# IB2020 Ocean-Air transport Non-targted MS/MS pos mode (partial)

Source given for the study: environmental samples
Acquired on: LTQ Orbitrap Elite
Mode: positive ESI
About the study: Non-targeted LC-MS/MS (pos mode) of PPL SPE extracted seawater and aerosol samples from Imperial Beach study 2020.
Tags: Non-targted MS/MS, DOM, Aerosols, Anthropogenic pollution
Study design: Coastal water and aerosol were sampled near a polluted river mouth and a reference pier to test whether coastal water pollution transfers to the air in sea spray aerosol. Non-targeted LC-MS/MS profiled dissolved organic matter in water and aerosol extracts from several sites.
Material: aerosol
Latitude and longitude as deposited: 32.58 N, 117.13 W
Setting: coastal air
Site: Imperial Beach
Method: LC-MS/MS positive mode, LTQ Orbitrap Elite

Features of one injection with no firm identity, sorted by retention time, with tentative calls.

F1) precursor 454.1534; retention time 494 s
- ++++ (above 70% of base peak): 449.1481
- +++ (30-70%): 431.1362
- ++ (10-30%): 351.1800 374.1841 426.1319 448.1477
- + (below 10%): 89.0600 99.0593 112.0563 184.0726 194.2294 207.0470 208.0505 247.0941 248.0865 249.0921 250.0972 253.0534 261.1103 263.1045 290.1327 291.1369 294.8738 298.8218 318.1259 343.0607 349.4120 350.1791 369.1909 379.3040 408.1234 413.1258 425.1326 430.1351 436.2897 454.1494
Likely iron adduct ion: FeC17H35N2O6Cl+.

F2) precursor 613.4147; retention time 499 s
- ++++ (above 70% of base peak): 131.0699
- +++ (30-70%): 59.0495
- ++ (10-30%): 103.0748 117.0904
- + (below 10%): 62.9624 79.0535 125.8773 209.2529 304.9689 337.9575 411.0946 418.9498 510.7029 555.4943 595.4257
Ion C30H61O12+, likely [M+H]+ of C30H60O12; structure open. A better scan would help confirm this.
Assigned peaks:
59.0495: C3H7O+
79.0535: C6H7+
103.0748: C5H11O2+
117.0904: C6H13O2+
131.0699: C6H11O3+

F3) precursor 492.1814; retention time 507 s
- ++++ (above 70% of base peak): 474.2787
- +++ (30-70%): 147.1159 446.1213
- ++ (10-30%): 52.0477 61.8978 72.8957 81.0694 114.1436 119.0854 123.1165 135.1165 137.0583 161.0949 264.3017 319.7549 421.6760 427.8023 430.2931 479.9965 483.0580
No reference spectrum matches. Formula: undetermined. By mass alone: 147.1159 C11H15+, 135.1165 C10H15+, 123.1165 C9H15+, 119.0854 C9H11+, 81.0694 C6H9+.

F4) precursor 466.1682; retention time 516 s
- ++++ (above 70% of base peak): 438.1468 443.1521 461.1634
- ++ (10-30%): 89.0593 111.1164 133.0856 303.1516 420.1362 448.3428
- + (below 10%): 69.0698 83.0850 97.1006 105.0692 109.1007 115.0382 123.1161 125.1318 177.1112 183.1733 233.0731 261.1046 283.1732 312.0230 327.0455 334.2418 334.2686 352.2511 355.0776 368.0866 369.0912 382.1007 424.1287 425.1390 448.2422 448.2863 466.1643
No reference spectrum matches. Formula: undetermined. By mass alone: 111.1164 C8H15+, 109.1007 C8H13+, 97.1006 C7H13+, 89.0593 C4H9O2+, 83.0850 C6H11+. Possible markers: 89.0593 (polyethylene glycol unit).

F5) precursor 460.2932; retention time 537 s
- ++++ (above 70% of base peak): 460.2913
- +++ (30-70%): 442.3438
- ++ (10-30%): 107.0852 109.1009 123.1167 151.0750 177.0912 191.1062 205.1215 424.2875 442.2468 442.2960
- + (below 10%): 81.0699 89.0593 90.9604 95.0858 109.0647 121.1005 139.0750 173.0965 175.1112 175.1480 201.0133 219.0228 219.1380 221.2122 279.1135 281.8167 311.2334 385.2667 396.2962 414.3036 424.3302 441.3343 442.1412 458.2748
Tentative composition C20H46NO8S+. The call may need more than this one scan.
Candidates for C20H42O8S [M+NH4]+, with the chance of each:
CCCCCCCCCCCCOCCOCCOCCOCCOS(=O)(=O)O, p=0.34
other, p=0.66
Assigned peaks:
81.0699: C6H9+
89.0593: C4H9O2+
95.0858: C7H11+
107.0852: C8H11+
109.0647: C7H9O+
109.1009: C8H13+
121.1005: C9H13+
123.1167: C9H15+
139.0750: C8H11O2+
151.0750: C9H11O2+
175.1112: C12H15O+
175.1480: C13H19+
177.0912: C11H13O2+
191.1062: C12H15O2+
205.1215: C13H17O2+
219.1380: C14H19O2+
460.2913: precursor

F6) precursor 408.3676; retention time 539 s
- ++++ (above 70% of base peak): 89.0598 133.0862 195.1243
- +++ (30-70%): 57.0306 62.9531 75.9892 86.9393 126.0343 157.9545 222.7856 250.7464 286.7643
Tentative composition C22H50NO5+.

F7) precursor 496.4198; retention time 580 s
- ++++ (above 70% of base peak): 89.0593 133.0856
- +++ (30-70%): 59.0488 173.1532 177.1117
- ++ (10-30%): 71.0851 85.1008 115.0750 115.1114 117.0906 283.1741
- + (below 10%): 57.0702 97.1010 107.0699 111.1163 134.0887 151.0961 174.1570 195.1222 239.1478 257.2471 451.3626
[M+NH4]+ of C26H54O7; a weak lead is 3,6,9,12,15,18-Hexaoxadotriacontan-1-ol, CCCCCCCCCCCCCCOCCOCCOCCOCCOCCOCCO or something close to it.
Candidates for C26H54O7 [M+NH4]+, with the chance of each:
3,6,9,12,15,18-Hexaoxadotriacontan-1-ol, CCCCCCCCCCCCCCOCCOCCOCCOCCOCCOCCO, p=0.52
other, p=0.48
Assigned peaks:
57.0702: C4H9+
59.0488: C3H7O+
71.0851: C5H11+
85.1008: C6H13+
97.1010: C7H13+
107.0699: C4H11O3+
111.1163: C8H15+
115.0750: C6H11O2+
115.1114: C7H15O+
117.0906: C6H13O2+
151.0961: C6H15O4+
173.1532: C10H21O2+
195.1222: C8H19O5+
239.1478: C10H23O6+
257.2471: C16H33O2+
283.1741: C12H27O7+
451.3626: C24H51O7+

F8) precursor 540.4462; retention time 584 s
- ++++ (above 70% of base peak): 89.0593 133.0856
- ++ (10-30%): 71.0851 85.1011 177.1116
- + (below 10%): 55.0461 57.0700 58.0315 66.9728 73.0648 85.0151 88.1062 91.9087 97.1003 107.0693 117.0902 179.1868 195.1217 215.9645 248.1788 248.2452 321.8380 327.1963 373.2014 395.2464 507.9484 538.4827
[M+NH4]+ of C28H58O8; a weak lead is CCCCCCCCCCCCCCOCCOCCOCCOCCOCCOCCOCCO or something close to it.
Candidates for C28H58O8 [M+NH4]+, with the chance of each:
CCCCCCCCCCCCCCOCCOCCOCCOCCOCCOCCOCCO, p=0.56
other, p=0.44
Assigned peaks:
57.0700: C4H9+
71.0851: C5H11+
73.0648: C4H9O+
85.1011: C6H13+
97.1003: C7H13+
107.0693: C4H11O3+
117.0902: C6H13O2+
195.1217: C8H19O5+

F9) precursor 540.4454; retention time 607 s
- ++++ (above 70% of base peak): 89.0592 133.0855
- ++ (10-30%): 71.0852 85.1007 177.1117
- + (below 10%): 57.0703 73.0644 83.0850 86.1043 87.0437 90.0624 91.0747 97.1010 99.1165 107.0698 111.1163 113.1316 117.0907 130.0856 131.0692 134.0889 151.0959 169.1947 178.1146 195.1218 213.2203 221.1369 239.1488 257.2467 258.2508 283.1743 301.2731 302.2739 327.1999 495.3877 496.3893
[M+NH4]+ of C28H58O8; a weak lead is CCCCCCCCCCCCCCOCCOCCOCCOCCOCCOCCOCCO or something close to it.
Candidates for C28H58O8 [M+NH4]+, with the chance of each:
CCCCCCCCCCCCCCOCCOCCOCCOCCOCCOCCOCCO, p=0.32
other, p=0.68
Assigned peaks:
57.0703: C4H9+
71.0852: C5H11+
73.0644: C4H9O+
85.1007: C6H13+
87.0437: C4H7O2+
107.0698: C4H11O3+
117.0907: C6H13O2+
169.1947: C12H25+
239.1488: C10H23O6+
257.2467: C16H33O2+
327.1999: C14H31O8+

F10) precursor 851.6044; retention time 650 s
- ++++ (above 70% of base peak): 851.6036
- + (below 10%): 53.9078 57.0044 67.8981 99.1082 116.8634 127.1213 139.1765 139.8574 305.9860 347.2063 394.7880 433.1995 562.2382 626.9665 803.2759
Tentative composition C43H88NaO14+. Another ion of the same compound would help confirm this.

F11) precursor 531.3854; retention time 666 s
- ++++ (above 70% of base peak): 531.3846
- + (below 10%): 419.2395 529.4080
Ion formula C27H56NaO8+; adduct and structure open. Another ion of the same compound would help confirm this.

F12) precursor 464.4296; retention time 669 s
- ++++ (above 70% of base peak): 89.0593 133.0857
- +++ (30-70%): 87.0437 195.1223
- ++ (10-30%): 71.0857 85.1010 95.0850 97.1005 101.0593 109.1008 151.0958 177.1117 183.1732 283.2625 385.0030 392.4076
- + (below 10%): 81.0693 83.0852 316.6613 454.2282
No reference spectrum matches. Formula: undetermined. By mass alone: 151.0958 C6H15O4+, 109.1008 C8H13+, 101.0593 C5H9O2+, 97.1005 C7H13+, 95.0850 C7H11+, 89.0593 C4H9O2+, 87.0437 C4H7O2+, 85.1010 C6H13+, 83.0852 C6H11+, 81.0693 C6H9+, 71.0857 C5H11+. Possible markers: 89.0593 (polyethylene glycol unit).

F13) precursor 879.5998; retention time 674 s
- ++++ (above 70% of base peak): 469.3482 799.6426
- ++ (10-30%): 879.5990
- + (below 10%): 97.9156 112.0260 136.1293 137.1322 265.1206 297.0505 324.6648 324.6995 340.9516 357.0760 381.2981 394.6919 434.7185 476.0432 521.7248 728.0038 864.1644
Tentative composition C44H88NaO15+. Another ion of the same compound would help confirm this. Some main peaks are unassigned, so the spectrum may be mixed.

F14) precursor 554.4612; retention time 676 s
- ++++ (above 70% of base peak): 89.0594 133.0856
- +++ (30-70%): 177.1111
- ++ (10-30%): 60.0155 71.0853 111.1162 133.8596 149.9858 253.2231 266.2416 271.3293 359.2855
[M+NH4]+ of C29H60O8; a weak lead is CCCCCCCCCCCCCCCOCCOCCOCCOCCOCCOCCOCCO or something close to it.
Candidates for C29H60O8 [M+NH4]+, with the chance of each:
CCCCCCCCCCCCCCCOCCOCCOCCOCCOCCOCCOCCO, p=0.30
CCCCCCCCCCOCCOCCOCCOCCOCCOCCOCCOCCCCC, p=0.18
CCCCCCCCOCCOCCOCCOCCOCCOCCOCCOCCCCCCC, p=0.05
CCCCCCCCC(CCCCCC)OCCOCCOCCOCCOCCOCCOCCO, p=0.03
other, p=0.44
Assigned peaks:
71.0853: C5H11+
111.1162: C8H15+

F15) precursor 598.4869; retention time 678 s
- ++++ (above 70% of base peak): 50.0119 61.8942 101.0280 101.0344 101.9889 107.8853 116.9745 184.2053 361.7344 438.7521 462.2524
Ion formula C31H68NO9+; adduct and structure open. A better scan would help confirm this.

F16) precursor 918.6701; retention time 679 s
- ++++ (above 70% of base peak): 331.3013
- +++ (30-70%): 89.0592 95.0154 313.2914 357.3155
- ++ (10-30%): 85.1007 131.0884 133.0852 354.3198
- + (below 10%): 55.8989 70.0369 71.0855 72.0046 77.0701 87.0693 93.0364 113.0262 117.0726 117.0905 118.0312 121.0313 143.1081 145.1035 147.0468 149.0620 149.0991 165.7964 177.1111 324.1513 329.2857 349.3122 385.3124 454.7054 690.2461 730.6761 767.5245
Tentative composition C46H96NO16+. The call may need more than this one scan.
